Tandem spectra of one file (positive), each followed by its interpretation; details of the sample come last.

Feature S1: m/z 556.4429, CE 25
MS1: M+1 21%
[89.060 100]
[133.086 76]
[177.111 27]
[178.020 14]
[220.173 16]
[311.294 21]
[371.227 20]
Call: Tentatively Octaethylene glycol monododecyl ether, CCCCCCCCCCCCOCCOCCOCCOCCOCCOCCOCCOCCO or a related isomer (C28H58O9, [M+NH4]+). Likely class: Organooxygen compounds. A better scan would help confirm this. (p = 0.66). tR 1205 s.
Structure candidates for C28H58O9 [M+NH4]+, most likely first: Octaethylene glycol monododecyl ether, CCCCCCCCCCCCOCCOCCOCCOCCOCCOCCOCCOCCO (0.66) | other (0.34)
Peak assignments: 89.060 C4H9O2+ | 133.086 C6H13O3+

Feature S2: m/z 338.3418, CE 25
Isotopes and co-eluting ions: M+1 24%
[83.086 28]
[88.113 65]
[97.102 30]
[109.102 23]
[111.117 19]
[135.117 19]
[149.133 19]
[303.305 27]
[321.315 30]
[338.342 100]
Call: C22H44NO+; most likely C22H43NO as [M+H]+. No structure assigned. Likely class: Fatty Acyls. (p = 0.94). tR 1209 s.
Peak assignments: 83.086 C6H11+ | 88.113 C5H14N+ | 97.102 C7H13+ | 109.102 C8H13+ | 111.117 C8H15+ | 135.117 C10H15+ | 149.133 C11H17+ (loss of C11H27NO) | 303.305 C22H39+ (loss of H2O + NH3) | 338.342 precursor

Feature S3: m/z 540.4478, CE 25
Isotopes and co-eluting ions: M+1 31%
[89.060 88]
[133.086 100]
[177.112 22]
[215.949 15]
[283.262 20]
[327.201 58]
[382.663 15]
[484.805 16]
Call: C28H62NO8+; most likely C28H58O8 as [M+NH4]+. No structure assigned. A better scan would help confirm this. (p = 0.82). tR 1203 s.
Structure candidates for C28H58O8 [M+NH4]+, most likely first: CCCCCCCCCCCCCCOCCOCCOCCOCCOCCOCCOCCO (0.29) | CCCCCCCCCCCCC(C)OCCOCCOCCOCCOCCOCCOCCO (in silico) (0.04) | other (0.67)

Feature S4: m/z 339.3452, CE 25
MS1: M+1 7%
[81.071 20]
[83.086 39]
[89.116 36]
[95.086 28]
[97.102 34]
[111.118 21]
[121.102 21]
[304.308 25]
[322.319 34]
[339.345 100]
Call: Ion formula C22H44NO+; adduct and structure open. Likely class: Fatty Acyls. What was isolated is the M+1 isotope of that ion. (p = 0.98). tR 1203 s.

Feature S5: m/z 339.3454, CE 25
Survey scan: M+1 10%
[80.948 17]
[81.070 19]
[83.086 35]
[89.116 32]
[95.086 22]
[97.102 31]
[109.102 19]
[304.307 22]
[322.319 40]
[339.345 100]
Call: Ion formula C22H44NO+; adduct and structure open. What was isolated is the M+1 isotope of that ion. tR 1211 s.

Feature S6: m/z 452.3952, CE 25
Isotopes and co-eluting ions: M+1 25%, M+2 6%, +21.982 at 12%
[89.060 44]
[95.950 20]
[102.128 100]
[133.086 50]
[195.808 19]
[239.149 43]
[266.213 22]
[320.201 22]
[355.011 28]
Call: Tentative composition C24H54NO6+. (p = 0.85). tR 1201 s.
Peak assignments: 239.149 C10H23O6+

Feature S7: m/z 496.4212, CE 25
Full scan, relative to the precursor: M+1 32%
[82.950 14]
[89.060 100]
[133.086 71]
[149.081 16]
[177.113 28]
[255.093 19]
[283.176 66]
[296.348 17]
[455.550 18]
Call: C26H58NO7+; most likely C26H54O7 as [M+NH4]+. No structure assigned. (p = 0.89). tR 1203 s.
Structure candidates for C26H54O7 [M+NH4]+, most likely first: 3,6,9,12,15,18-Hexaoxadotriacontan-1-ol, CCCCCCCCCCCCCCOCCOCCOCCOCCOCCOCCO (0.30) | CCCCCCCCCCCCC(C)OCCOCCOCCOCCOCCOCCO (in silico) (0.07) | other (0.63)
Peak assignments: 149.081 C6H13O4+ | 283.176 C12H27O7+

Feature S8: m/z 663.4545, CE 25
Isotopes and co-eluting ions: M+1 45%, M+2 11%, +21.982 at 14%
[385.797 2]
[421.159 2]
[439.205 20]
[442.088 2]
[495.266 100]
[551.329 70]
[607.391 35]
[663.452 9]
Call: [M+H]+ of C42H63O4P, probably Tris(2,4-di-tert-butylphenyl)phosphate, CC(C)(C)c1ccc(OP(=O)(Oc2ccc(C(C)(C)C)cc2C(C)(C)C)Oc2ccc(C(C)(C)C)cc2C(C)(C)C)c(C(C)(C)C)c1. tR 1209 s.

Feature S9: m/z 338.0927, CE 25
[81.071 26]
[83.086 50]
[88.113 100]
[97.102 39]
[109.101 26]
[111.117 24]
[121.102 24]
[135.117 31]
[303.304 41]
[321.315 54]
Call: By mass alone: 135.117 C10H15+, 121.102 C9H13+, 111.117 C8H15+, 109.101 C8H13+, 97.102 C7H13+, 88.113 C5H14N+, 83.086 C6H11+, 81.071 C6H9+. Formula: undetermined. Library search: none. The spectrum may be mixed. tR 1207 s.

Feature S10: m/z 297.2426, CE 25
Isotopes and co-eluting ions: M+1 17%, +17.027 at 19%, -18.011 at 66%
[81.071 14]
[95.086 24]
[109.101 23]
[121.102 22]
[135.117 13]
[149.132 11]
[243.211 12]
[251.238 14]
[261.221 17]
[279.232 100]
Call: Ion formula C18H33O3+; adduct and structure open. tR 1203 s.

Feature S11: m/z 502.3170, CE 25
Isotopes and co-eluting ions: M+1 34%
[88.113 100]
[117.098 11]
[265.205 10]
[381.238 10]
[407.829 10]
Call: By mass alone: 88.113 C5H14N+. Ranked ion formulas (unconfirmed): C29H44NO6+ (score 0.32, explains 57%). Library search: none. tR 1206 s.

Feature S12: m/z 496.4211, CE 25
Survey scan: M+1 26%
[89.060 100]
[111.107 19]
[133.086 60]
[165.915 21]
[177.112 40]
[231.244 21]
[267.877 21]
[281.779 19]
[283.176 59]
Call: C26H58NO7+; most likely C26H54O7 as [M+NH4]+. No structure assigned. (p = 0.88). tR 1211 s.
Structure candidates for C26H54O7 [M+NH4]+, most likely first: 3,6,9,12,15,18-Hexaoxadotriacontan-1-ol, CCCCCCCCCCCCCCOCCOCCOCCOCCOCCOCCO (0.30) | CCCCCCCCCCCCC(C)OCCOCCOCCOCCOCCOCCO (in silico) (0.07) | other (0.63)
Peak assignments: 283.176 C12H27O7+

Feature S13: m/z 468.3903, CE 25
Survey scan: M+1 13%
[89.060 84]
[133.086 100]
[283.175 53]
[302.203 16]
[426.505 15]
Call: Tentative composition C24H54NO7+. (p = 0.53). tR 1208 s.
Structure candidates for C24H50O7 [M+NH4]+, most likely first: Hexaethylene glycol monododecyl ether, CCCCCCCCCCCCOCCOCCOCCOCCOCCOCCO (0.27) | other (0.73)

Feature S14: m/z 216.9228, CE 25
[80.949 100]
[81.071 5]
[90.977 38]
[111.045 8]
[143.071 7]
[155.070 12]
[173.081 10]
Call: Reads as salt cluster ion (C2H2O4ClNa4+). (p = 0.97). tR 1210 s.

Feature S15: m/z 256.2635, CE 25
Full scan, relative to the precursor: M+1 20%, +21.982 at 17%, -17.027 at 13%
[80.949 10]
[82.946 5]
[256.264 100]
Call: Ion formula C16H34NO+; adduct and structure open. A better scan would help confirm this. tR 1208 s.

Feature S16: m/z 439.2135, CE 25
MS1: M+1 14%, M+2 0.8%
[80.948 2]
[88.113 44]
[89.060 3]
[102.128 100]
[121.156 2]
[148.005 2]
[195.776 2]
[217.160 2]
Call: By mass alone: 102.128 C6H16N+, 88.113 C5H14N+. Ranked ion formulas (unconfirmed): C27H27N4O2+ (score 0.13, explains 78%). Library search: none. tR 1210 s.

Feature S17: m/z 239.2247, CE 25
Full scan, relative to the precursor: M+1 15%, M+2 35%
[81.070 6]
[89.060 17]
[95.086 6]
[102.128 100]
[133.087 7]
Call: By mass alone: 102.128 C6H16N+. Formula: undetermined. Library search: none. tR 1203 s.

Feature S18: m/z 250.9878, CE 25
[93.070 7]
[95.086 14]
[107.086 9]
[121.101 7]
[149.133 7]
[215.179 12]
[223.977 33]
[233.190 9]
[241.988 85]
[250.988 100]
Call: Precursor loses HCN to 223.977. Formula: undetermined. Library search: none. The spectrum may be mixed. tR 1208 s.

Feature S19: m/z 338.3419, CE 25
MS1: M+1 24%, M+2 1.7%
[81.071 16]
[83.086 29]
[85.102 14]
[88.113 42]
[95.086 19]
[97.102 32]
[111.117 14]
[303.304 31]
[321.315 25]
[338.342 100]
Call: C22H44NO+; most likely C22H43NO as [M+H]+. No structure assigned. Likely class: Fatty Acyls. (p = 0.95). tR 1202 s.
Peak assignments: 81.071 C6H9+ | 83.086 C6H11+ | 85.102 C6H13+ | 88.113 C5H14N+ | 95.086 C7H11+ | 97.102 C7H13+ | 111.117 C8H15+ | 338.342 precursor

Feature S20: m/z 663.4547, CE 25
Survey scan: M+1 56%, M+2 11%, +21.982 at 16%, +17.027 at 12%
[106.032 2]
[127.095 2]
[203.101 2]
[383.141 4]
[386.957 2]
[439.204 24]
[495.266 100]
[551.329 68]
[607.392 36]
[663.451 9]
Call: [M+H]+ of C42H63O4P, probably Tris(2,4-di-tert-butylphenyl)phosphate, CC(C)(C)c1ccc(OP(=O)(Oc2ccc(C(C)(C)C)cc2C(C)(C)C)Oc2ccc(C(C)(C)C)cc2C(C)(C)C)c(C(C)(C)C)c1. tR 1202 s.

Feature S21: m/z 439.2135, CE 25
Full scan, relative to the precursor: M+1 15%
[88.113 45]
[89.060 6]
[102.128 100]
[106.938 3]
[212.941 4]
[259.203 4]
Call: By mass alone: 102.128 C6H16N+, 89.060 C4H9O2+, 88.113 C5H14N+. Formula: undetermined. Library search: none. tR 1204 s.

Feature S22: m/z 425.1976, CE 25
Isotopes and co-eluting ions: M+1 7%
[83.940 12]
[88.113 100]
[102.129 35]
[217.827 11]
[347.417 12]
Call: By mass alone: 102.129 C6H16N+, 88.113 C5H14N+. Formula: undetermined. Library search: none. tR 1210 s.

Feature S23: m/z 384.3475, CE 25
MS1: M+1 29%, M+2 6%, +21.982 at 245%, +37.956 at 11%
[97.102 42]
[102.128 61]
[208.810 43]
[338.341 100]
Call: Tentative composition C23H46NO3+. tR 1201 s.

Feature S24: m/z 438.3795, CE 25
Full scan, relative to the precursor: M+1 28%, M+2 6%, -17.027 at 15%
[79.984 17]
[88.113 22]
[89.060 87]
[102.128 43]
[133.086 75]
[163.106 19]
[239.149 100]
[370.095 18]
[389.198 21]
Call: Tentative composition C23H52NO6+. (p = 0.86). tR 1209 s.

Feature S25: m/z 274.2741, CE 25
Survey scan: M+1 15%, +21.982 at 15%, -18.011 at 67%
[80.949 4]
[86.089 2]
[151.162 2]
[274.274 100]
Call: Tentative composition C16H36NO2+. tR 1206 s.

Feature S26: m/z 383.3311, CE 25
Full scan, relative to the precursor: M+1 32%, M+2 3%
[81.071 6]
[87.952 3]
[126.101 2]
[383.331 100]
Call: Tentative composition C27H43O+. (p = 0.81). tR 1204 s.
Structure candidates for C27H42O [M+H]+, most likely first: 3,5-cholestadien-7-one, CC(C)CCCC(C)C1CCC2C3C(=O)C=C4C=CCCC4(C)C3CCC12C (0.30) | other (0.70)
Peak assignments: 81.071 C6H9+ | 383.331 precursor

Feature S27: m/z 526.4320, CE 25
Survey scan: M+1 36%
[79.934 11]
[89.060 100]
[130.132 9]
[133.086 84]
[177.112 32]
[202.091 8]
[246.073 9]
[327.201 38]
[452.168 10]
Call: Tentative composition C27H60NO8+. The call may need more than this one scan. (p = 0.74). tR 1209 s.
Structure candidates for C27H56O8 [M+NH4]+, most likely first: CCCCCCCCCCCCCOCCOCCOCCOCCOCCOCCOCCO (0.11) | CC(C)CCCCCCCCCCOCCOCCOCCOCCOCCOCCOCCO (0.09) | other (0.80)

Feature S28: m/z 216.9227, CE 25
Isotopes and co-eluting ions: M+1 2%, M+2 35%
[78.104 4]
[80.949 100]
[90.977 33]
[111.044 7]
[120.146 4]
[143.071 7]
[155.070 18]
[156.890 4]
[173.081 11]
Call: Reads as salt cluster ion (C2H2O4ClNa4+). (p = 0.97). tR 1202 s.

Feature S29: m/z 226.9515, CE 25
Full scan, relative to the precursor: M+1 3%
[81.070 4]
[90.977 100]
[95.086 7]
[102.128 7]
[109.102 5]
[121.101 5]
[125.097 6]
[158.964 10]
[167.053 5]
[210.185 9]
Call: Reads as salt cluster ion (C3HO4F3Na3+). (p = 0.97). tR 1207 s.

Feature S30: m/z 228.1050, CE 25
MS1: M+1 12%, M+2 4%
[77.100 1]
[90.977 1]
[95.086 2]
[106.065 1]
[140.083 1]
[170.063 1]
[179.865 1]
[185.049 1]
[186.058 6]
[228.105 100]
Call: Precursor loses C3H6 to 186.058. By mass alone: 106.065 C7H8N+, 95.086 C7H11+. Formula: undetermined. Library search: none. tR 1204 s.

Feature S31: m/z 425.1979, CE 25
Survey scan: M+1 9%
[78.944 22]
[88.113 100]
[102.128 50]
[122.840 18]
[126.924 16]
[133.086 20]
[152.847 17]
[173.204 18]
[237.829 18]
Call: By mass alone: 133.086 C6H13O3+, 102.128 C6H16N+, 88.113 C5H14N+. Often a marker: 133.086 (polyethylene glycol unit); isomers are possible. Formula: undetermined. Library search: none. tR 1201 s.

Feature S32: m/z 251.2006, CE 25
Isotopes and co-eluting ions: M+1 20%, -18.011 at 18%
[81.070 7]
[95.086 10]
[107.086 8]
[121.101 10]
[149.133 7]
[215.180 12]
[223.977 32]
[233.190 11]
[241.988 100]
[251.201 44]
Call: Ion formula C16H27O2+; adduct and structure open. tR 1209 s.

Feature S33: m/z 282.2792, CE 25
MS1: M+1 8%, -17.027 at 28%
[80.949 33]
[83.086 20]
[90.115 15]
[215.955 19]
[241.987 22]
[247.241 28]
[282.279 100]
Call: Ion formula C18H36NO+; adduct and structure open. A better scan would help confirm this. tR 1208 s.

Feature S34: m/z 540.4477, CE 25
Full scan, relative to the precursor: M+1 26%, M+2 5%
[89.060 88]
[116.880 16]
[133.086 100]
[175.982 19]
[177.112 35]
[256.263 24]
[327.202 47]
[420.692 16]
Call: Tentatively CCCCCCCCCCCCCCOCCOCCOCCOCCOCCOCCOCCO or a related isomer (C28H58O8, [M+NH4]+). (p = 0.58). tR 1211 s.
Structure candidates for C28H58O8 [M+NH4]+, most likely first: CCCCCCCCCCCCCCOCCOCCOCCOCCOCCOCCOCCO (0.58) | other (0.42)

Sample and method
Species: Homo sapiens
Instrument: Thermo Q Exactive Orbitrap
Material: renal cancer cells
Method: positive ion mode
Medium: DMEM with 10% fetal bovine serum
Extract: methanol-chloroform lipid extraction
Strain: RCC4
Genotype: STBD1 knockdown (shSTBD1)
Study: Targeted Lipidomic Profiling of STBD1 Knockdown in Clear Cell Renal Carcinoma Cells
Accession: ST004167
